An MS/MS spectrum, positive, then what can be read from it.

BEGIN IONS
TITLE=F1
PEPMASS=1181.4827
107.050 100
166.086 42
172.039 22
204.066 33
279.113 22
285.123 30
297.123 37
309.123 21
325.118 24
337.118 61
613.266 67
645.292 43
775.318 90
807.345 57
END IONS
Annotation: By mass alone: 107.050 C7H7O+. CE 27.5.

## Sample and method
Organism listed for the study: Bletilla striata
Acquired on: Q Exactive
Project: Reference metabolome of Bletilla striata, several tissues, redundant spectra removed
